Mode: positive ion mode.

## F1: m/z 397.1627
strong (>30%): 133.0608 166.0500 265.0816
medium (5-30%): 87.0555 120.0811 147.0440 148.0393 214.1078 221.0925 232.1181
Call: Fragments with one fitting formula: 120.0811 C8H10N+, 87.0555 C3H7N2O+. No confident formula. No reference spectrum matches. Observed at 0.5 min.

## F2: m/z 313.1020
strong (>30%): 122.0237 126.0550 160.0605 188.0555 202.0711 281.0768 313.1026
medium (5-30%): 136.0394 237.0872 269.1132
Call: Losses from the precursor: CH4O to 281.0768, CO2 to 269.1132. Tentative formulas, best first: C13H17N2O7+ (score 0.76, explains 100%). If right, neutral C13H16N2O7, [M+H]+. Assuming C13H17N2O7+: main product ions: 281.0768 C12H13N2O6+, 269.1132 C12H17N2O5+, 237.0872 C11H13N2O4+, 202.0711 C8H12NO5+, 188.0555 C7H10NO5+, 160.0605 C6H10NO4+, 136.0394 C7H6NO2+, 126.0550 C6H8NO2+, 122.0237 C6H4NO2+. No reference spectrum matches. Observed at 0.5 min.

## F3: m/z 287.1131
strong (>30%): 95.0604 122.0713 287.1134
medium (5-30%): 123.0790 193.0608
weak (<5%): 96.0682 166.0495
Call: Best ion formula, uncertain: C14H15N4O3+. Observed at 0.5 min.
Peak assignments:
95.0604: C5H7N2+ (C9H8N2O3 lost)
122.0713: C6H8N3+ (C8H7NO3 lost)
123.0790: C6H9N3+•
166.0495: C8H8NO3+ (C6H7N3 lost)
193.0608: C9H9N2O3+ (C5H6N2 lost)
287.1134: precursor

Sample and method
Sample origin: Zea mays
Acquired on: Q-Exactive
Study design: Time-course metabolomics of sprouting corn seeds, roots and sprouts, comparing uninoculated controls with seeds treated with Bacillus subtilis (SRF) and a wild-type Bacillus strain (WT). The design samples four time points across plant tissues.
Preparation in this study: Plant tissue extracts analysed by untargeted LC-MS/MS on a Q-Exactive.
This injection: material: sprout; treatment: uninoculated control; time: time point T4
Project: Corn Time Laps II
Keywords: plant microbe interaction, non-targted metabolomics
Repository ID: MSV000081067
